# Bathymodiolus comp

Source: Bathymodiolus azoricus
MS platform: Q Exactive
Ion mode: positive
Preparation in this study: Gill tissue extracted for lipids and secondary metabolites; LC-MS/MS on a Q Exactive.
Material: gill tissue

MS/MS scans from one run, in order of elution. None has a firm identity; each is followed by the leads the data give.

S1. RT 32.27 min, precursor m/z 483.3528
- above 25% of base peak: 59.050 [C3H7O+]
- 5-25%: 57.034 [C3H5O+] 66.907 89.060 [C4H9O2+] 101.060 [C5H9O2+] 104.107 117.091 [C6H13O2+] 311.258
- below 5%: 71.086 [C5H11+]
Interpretation: Likely PPG (8), CC(O)COC(C)COC(C)COC(C)COC(C)COC(C)COC(C)COC(C)CO or a close isomer (C24H50O9, [M+H]+). Likely class: Organooxygen compounds. Estimated probability 0.81.
Possible structures for C24H50O9 [M+H]+ (probability): PPG (8), CC(O)COC(C)COC(C)COC(C)COC(C)COC(C)COC(C)COC(C)CO: 0.21; CC(O)COC(C)COC(C)COC(C)COCC(C)OCC(C)OCC(C)OCC(C)O: 0.13; none of these: 0.66

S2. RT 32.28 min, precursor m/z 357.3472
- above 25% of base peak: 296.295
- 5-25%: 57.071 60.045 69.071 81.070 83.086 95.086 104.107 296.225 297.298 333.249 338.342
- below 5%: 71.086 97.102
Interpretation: Tentative formulas, best first: C21H45N2O2+ 0.58. Top candidate: [M+H]+ of C21H44N2O2. Under C21H45N2O2+: main product ions: 296.295 C19H38NO+, 104.107 C5H14NO+, 97.102 C7H13+, 95.086 C7H11+, 83.086 C6H11+, 81.070 C6H9+, 71.086 C5H11+, 69.071 C5H9+, 60.045 C2H6NO+, 57.071 C4H9+. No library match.

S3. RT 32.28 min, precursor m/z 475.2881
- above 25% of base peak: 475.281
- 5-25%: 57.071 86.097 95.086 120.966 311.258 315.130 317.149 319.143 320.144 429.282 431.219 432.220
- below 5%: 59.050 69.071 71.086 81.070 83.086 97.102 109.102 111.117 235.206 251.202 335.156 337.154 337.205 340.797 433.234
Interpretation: Low-mass fragments fit 111.117 C8H15+, 109.102 C8H13+, 97.102 C7H13+, 95.086 C7H11+, 86.097 C5H12N+, 83.086 C6H11+, 81.070 C6H9+, 71.086 C5H11+, 69.071 C5H9+, 59.050 C3H7O+. No formula scored well. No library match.

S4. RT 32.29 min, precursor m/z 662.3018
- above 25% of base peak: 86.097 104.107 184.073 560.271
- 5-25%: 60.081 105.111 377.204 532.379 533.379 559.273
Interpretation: Low-mass fragments fit 104.107 C5H14NO+, 86.097 C5H12N+, 60.081 C3H10N+. Commonly read as 104.107 (choline), though other structures fit. No formula scored well. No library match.

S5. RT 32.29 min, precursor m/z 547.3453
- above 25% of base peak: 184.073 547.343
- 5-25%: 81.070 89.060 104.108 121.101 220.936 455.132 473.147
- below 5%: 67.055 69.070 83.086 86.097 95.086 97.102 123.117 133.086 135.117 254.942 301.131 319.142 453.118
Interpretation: Low-mass fragments fit 135.117 C10H15+, 121.101 C9H13+, 104.108 C5H14NO+, 95.086 C7H11+, 89.060 C4H9O2+, 86.097 C5H12N+, 83.086 C6H11+, 81.070 C6H9+, 69.070 C5H9+. Commonly read as 104.108 (choline), though other structures fit. No formula scored well. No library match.

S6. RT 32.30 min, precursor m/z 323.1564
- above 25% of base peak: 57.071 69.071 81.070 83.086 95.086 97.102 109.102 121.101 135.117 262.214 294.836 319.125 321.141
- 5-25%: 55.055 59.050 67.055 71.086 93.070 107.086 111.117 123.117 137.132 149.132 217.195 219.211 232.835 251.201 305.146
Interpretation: Neutral losses: H2O to 305.146. Low-mass fragments fit 137.132 C10H17+, 135.117 C10H15+, 123.117 C9H15+, 121.101 C9H13+, 111.117 C8H15+, 109.102 C8H13+, 107.086 C8H11+, 97.102 C7H13+, 95.086 C7H11+, 93.070 C7H9+, 83.086 C6H11+, 81.070 C6H9+, 71.086 C5H11+, 69.071 C5H9+, 67.055 C5H7+, 55.055 C4H7+. No formula scored well. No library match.

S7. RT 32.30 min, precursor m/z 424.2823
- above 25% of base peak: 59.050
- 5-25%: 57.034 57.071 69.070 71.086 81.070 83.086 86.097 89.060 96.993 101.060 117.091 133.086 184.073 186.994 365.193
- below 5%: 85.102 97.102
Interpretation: Low-mass fragments fit 133.086 C6H13O3+, 117.091 C6H13O2+, 101.060 C5H9O2+, 89.060 C4H9O2+, 86.097 C5H12N+, 83.086 C6H11+, 81.070 C6H9+, 71.086 C5H11+, 69.070 C5H9+. No formula scored well. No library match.

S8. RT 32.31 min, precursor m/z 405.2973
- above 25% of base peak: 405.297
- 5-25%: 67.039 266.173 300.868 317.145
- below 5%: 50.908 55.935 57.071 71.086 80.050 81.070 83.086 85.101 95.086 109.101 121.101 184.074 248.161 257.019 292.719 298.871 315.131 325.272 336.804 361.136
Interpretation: The ion is C23H42NaO4+. This ion alone may not settle the call.

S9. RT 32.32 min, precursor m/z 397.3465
- above 25% of base peak: 317.146 379.336 [C28H43+ (H2O lost)] 383.227 397.346 [precursor]
- 5-25%: 57.071 [C4H9+] 69.071 [C5H9+] 71.086 [C5H11+] 81.070 [C6H9+] 83.086 [C6H11+] 85.102 [C6H13+] 95.086 [C7H11+] 109.101 [C8H13+] 111.117 [C8H15+] 121.101 [C9H13+] 123.117 [C9H15+] 135.117 [C10H15+] 144.997 149.133 [C11H17+] 161.132 [C12H17+] 175.148 [C13H19+] 201.164 [C15H21+] 215.179 [C16H23+] 229.195 [C17H25+] 241.195 [C18H25+] 255.211 [C19H27+] 257.226 [C19H29+] 365.214 384.229
Interpretation: Ion C28H45O+, likely [M+H]+ of C28H44O; structure open. Estimated probability 0.74.
Possible structures for C28H44O [M+H]+ (probability): Ergosterol, CC(C)C(C)C=CC(C)C1CCC2C3=CC=C4CC(O)CCC4(C)C3CCC21C: 0.07; C=C(CCC(C=O)C1CCC2C3=CCC4CCCCC4(C)C3CCC21C)C(C)C: 0.06; Vitamin D2, C=C1CCC(O)CC1=CC=C1CCCC2(C)C1CCC2C(C)C=CC(C)C(C)C: 0.05; none of these: 0.82

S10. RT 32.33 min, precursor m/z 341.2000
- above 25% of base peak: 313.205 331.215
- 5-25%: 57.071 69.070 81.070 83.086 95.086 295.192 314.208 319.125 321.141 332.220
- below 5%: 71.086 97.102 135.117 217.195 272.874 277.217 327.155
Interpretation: Low-mass fragments fit 95.086 C7H11+, 83.086 C6H11+, 81.070 C6H9+, 69.070 C5H9+, 57.071 C4H9+. No formula scored well. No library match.

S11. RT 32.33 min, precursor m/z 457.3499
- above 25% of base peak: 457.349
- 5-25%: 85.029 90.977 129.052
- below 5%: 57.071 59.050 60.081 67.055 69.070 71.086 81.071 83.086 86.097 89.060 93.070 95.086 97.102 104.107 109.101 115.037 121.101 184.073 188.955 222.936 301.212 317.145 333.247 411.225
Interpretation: Low-mass fragments fit 121.101 C9H13+, 109.101 C8H13+, 104.107 C5H14NO+, 97.102 C7H13+, 95.086 C7H11+, 93.070 C7H9+, 89.060 C4H9O2+, 86.097 C5H12N+, 85.029 C4H5O2+, 83.086 C6H11+, 81.071 C6H9+, 71.086 C5H11+, 69.070 C5H9+, 67.055 C5H7+, 60.081 C3H10N+, 57.071 C4H9+. Commonly read as 89.060 (polyethylene glycol unit), 85.029 (the acylcarnitine marker), though other structures fit. No formula scored well. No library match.

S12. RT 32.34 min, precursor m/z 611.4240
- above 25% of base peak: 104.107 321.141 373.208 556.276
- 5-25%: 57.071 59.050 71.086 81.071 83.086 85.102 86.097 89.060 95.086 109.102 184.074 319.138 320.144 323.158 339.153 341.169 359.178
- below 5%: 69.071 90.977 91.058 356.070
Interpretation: Low-mass fragments fit 109.102 C8H13+, 104.107 C5H14NO+, 95.086 C7H11+, 89.060 C4H9O2+, 86.097 C5H12N+, 85.102 C6H13+, 83.086 C6H11+, 81.071 C6H9+, 71.086 C5H11+, 59.050 C3H7O+, 57.071 C4H9+. Commonly read as 104.107 (choline), though other structures fit. No formula scored well. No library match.

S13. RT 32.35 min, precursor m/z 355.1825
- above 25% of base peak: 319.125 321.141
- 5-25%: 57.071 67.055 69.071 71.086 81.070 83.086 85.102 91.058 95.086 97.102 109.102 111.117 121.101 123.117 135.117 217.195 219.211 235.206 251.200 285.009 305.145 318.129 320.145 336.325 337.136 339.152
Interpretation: Neutral losses: H2O + NH3 to 320.145. Low-mass fragments fit 135.117 C10H15+, 123.117 C9H15+, 121.101 C9H13+, 111.117 C8H15+, 109.102 C8H13+, 97.102 C7H13+, 95.086 C7H11+, 85.102 C6H13+, 83.086 C6H11+, 81.070 C6H9+, 71.086 C5H11+, 69.071 C5H9+, 67.055 C5H7+. No formula scored well. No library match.

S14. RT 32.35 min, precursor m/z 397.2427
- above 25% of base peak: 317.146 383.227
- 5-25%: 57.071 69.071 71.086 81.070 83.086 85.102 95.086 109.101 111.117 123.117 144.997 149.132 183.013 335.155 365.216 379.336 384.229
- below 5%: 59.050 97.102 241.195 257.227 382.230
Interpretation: Low-mass fragments fit 149.132 C11H17+, 123.117 C9H15+, 111.117 C8H15+, 109.101 C8H13+, 95.086 C7H11+, 85.102 C6H13+, 83.086 C6H11+, 81.070 C6H9+, 71.086 C5H11+, 69.071 C5H9+. No formula scored well. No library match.

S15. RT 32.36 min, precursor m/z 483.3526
- above 25% of base peak: 59.050 [C3H7O+]
- 5-25%: 57.034 [C3H5O+] 89.060 [C4H9O2+] 101.060 [C5H9O2+] 104.107 117.091 [C6H13O2+] 311.258 342.309
- below 5%: 71.086 [C5H11+] 95.086 [C7H11+] 308.144 313.205 317.145
Interpretation: Ion C24H51O9+, likely [M+H]+ of C24H50O9; structure open. Likely class: Organooxygen compounds. Estimated probability 0.83.
Possible structures for C24H50O9 [M+H]+ (probability): PPG (8), CC(O)COC(C)COC(C)COC(C)COC(C)COC(C)COC(C)COC(C)CO: 0.30; CC(O)COC(C)COC(C)COC(C)COCC(C)OCC(C)OCC(C)OCC(C)O: 0.09; none of these: 0.61

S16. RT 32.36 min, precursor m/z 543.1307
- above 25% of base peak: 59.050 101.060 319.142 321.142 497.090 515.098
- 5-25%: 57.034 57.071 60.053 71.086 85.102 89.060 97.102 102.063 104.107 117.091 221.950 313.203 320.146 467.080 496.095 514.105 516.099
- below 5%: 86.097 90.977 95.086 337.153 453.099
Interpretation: Neutral losses: C2H6O to 497.090. Low-mass fragments fit 117.091 C6H13O2+, 104.107 C5H14NO+, 101.060 C5H9O2+, 97.102 C7H13+, 89.060 C4H9O2+, 85.102 C6H13+, 71.086 C5H11+, 59.050 C3H7O+, 57.071 C4H9+. Commonly read as 89.060 (polyethylene glycol unit), though other structures fit. No formula scored well. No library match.

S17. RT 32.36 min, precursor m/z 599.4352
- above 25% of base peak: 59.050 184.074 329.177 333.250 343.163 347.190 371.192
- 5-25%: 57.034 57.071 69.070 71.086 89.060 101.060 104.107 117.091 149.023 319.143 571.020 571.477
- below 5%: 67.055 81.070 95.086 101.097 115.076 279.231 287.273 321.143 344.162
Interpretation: Low-mass fragments fit 117.091 C6H13O2+, 104.107 C5H14NO+, 101.060 C5H9O2+, 89.060 C4H9O2+, 71.086 C5H11+, 69.070 C5H9+, 57.071 C4H9+. Commonly read as 104.107 (choline), though other structures fit. No formula scored well. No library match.

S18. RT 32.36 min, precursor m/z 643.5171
- above 25% of base peak: 262.253 [C18H32N+] 500.482 [C34H62NO+] 518.494 [C34H64NO2+]
- 5-25%: 57.071 [C4H9+] 59.050 [C3H7O+] 67.055 [C5H7+] 81.070 [C6H9+] 89.060 95.086 [C7H11+] 109.101 [C8H13+] 280.264 [C18H34NO+] 501.486
Interpretation: Tentatively CCCCCCCCCC=CCCC=CC(O)C(COP(=O)(O)CCN)NC(=O)CCCCCCCCCCCCCCC or a related isomer (C36H71N2O5P, [M+H]+). Likely class: Sphingolipids. Estimated probability 0.52.
Possible structures for C36H71N2O5P [M+H]+ (probability): CCCCCCCCCC=CCCC=CC(O)C(COP(=O)(O)CCN)NC(=O)CCCCCCCCCCCCCCC: 0.38; none of these: 0.62

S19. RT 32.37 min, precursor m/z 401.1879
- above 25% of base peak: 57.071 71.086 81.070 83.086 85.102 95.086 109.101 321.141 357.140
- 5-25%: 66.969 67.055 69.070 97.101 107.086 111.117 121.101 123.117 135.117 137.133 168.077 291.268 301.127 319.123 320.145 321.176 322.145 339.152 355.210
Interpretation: Low-mass fragments fit 168.077 C7H10N3O2+, 137.133 C10H17+, 135.117 C10H15+, 123.117 C9H15+, 121.101 C9H13+, 111.117 C8H15+, 109.101 C8H13+, 107.086 C8H11+, 97.101 C7H13+, 95.086 C7H11+, 85.102 C6H13+, 83.086 C6H11+, 81.070 C6H9+, 71.086 C5H11+, 69.070 C5H9+, 67.055 C5H7+. No formula scored well. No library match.
